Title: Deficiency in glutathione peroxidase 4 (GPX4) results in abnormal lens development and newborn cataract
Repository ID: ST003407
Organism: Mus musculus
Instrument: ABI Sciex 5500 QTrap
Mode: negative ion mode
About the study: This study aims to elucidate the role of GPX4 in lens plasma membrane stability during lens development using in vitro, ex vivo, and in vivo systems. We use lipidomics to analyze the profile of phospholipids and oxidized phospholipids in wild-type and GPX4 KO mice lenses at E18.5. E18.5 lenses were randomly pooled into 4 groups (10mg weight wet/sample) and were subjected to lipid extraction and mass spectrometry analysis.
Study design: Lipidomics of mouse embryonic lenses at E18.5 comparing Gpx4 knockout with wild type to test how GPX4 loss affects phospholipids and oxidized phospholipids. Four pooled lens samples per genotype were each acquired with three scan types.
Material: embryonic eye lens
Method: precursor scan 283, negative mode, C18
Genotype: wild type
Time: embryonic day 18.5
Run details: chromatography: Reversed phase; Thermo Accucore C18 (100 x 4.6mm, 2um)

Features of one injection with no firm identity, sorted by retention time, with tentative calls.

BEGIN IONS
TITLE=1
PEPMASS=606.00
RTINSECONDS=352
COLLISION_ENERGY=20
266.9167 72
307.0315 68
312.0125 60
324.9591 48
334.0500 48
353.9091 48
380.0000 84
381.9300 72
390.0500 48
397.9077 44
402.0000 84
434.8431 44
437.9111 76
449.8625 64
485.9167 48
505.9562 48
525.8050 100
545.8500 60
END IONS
Reads as inorganic or metal-containing ion.

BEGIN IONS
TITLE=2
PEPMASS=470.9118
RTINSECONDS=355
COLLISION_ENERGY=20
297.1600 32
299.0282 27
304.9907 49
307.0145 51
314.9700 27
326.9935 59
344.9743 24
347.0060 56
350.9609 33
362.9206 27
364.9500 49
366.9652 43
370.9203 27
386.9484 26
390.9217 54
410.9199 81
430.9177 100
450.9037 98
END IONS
Reads as inorganic or metal-containing ion.

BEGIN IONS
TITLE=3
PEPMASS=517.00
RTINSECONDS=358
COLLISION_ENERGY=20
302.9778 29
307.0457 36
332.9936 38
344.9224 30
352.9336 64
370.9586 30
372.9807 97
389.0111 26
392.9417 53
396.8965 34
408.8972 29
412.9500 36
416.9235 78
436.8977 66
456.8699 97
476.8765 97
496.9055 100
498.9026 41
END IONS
Reads as inorganic or metal-containing ion.

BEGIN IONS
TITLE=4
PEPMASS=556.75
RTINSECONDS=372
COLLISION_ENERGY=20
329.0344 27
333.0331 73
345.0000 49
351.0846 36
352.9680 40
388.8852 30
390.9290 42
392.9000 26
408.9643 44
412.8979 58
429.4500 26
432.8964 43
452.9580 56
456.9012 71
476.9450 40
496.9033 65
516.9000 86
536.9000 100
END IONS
Reads as inorganic or metal-containing ion.

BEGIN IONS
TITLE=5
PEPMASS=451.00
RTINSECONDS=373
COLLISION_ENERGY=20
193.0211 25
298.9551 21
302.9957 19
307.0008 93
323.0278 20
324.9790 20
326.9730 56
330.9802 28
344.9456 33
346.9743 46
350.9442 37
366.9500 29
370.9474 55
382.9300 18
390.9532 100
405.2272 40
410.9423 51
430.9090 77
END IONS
Reads as inorganic or metal-containing ion.

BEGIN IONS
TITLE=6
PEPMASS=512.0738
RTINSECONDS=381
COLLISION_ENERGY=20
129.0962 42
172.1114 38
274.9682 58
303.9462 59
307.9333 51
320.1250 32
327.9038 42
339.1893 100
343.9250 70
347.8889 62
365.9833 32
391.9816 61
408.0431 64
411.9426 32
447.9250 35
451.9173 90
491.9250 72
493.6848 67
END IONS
Reads as inorganic or metal-containing ion.

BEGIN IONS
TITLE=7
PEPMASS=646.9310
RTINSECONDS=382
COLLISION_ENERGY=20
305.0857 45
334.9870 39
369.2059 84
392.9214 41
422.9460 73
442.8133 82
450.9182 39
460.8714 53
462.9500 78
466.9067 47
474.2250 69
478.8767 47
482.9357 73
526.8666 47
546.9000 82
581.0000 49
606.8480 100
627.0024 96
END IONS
Reads as inorganic or metal-containing ion.

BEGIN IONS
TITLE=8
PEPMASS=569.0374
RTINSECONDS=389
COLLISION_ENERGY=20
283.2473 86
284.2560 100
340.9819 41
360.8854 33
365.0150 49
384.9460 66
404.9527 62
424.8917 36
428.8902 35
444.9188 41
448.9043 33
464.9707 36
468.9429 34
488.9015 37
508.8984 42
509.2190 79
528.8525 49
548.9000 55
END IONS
Reads as inorganic or metal-containing ion.

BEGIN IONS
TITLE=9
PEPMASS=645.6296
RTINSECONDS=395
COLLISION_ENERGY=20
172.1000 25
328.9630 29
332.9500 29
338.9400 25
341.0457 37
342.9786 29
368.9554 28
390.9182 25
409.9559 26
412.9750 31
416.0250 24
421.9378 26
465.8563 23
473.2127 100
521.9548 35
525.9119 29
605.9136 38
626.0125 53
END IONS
Reads as inorganic or metal-containing ion.

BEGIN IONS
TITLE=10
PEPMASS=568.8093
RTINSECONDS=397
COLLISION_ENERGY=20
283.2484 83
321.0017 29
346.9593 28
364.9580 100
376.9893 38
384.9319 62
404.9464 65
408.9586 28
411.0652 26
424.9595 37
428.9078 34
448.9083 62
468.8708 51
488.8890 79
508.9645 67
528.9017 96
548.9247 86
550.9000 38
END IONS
Reads as inorganic or metal-containing ion.

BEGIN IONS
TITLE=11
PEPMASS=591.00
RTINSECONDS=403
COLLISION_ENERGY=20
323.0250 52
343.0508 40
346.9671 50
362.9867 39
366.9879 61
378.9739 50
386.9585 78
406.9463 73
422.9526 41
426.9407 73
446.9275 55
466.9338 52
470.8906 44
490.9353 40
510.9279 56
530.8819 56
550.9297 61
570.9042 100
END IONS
Reads as inorganic or metal-containing ion.

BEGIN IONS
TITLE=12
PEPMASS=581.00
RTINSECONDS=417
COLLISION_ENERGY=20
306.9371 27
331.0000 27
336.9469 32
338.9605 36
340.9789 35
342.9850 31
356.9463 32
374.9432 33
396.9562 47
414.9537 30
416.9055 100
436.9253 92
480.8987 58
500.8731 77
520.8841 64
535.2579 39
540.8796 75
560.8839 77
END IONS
Reads as inorganic or metal-containing ion.

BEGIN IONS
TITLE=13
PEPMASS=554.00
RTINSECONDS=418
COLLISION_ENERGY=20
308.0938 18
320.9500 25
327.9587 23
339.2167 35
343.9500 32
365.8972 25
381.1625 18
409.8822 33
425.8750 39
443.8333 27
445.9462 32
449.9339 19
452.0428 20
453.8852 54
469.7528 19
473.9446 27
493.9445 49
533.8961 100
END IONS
Reads as inorganic or metal-containing ion.

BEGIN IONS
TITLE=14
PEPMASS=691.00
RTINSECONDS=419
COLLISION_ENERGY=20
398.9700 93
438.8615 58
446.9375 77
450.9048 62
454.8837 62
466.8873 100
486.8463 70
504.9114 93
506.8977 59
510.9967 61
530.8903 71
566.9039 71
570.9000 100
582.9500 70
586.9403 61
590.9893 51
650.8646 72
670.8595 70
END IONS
Reads as inorganic or metal-containing ion.

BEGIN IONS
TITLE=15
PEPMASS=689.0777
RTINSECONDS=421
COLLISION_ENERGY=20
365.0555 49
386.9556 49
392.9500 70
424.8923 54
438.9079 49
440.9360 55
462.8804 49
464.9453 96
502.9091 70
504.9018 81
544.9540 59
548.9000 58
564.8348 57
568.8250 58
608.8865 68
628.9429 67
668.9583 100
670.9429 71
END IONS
Reads as inorganic or metal-containing ion.

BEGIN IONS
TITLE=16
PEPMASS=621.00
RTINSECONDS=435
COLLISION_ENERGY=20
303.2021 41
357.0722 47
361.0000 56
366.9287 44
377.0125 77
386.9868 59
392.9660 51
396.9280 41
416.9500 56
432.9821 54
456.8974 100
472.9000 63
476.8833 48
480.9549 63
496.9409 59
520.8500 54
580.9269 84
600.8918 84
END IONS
Reads as inorganic or metal-containing ion.

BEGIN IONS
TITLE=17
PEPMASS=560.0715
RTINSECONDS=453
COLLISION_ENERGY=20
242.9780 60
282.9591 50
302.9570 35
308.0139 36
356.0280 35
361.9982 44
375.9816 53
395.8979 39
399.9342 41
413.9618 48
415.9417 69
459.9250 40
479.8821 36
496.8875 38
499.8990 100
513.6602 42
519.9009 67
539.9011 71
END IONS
Reads as inorganic or metal-containing ion.

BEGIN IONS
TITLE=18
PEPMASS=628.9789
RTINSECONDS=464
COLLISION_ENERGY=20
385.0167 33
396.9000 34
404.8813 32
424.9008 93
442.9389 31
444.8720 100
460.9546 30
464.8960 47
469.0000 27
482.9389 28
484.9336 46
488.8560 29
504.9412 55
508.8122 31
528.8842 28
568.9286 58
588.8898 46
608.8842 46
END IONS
Reads as inorganic or metal-containing ion.

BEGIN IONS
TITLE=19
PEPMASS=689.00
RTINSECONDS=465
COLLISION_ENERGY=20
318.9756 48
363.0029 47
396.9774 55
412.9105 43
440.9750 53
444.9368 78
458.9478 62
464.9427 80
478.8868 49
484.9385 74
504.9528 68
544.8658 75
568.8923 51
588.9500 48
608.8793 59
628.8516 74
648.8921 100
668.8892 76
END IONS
Reads as inorganic or metal-containing ion.

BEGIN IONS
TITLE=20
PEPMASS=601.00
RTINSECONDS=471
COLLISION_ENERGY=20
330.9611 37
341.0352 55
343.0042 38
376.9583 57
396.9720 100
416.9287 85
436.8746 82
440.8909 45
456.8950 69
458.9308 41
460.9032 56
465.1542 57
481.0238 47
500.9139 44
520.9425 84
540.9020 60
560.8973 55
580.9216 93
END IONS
Reads as inorganic or metal-containing ion.

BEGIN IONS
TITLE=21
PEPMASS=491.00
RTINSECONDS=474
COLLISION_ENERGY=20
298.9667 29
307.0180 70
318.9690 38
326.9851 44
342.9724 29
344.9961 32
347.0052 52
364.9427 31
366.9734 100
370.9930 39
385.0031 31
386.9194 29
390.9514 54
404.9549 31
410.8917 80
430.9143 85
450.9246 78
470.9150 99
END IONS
Reads as inorganic or metal-containing ion.

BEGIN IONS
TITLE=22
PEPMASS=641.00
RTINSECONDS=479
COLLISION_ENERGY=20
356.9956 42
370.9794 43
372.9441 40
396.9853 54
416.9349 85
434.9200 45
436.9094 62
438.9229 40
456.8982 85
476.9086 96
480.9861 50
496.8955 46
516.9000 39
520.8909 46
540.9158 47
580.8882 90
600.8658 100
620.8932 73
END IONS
Reads as inorganic or metal-containing ion.

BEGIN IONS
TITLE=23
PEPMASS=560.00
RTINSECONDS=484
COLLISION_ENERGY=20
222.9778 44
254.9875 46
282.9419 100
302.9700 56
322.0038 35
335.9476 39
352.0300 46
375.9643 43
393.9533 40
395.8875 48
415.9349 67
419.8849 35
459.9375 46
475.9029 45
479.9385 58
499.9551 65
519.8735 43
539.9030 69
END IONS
Reads as inorganic or metal-containing ion.

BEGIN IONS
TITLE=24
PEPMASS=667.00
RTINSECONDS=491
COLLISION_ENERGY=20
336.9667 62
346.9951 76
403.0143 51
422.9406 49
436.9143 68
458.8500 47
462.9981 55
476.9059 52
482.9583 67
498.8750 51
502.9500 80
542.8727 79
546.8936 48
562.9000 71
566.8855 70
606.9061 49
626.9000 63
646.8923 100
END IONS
Reads as inorganic or metal-containing ion.

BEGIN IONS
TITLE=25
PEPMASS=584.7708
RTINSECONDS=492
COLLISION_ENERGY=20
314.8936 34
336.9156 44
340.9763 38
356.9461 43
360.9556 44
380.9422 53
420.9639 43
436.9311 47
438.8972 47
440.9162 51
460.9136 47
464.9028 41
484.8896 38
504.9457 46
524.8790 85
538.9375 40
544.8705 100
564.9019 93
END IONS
Reads as inorganic or metal-containing ion.
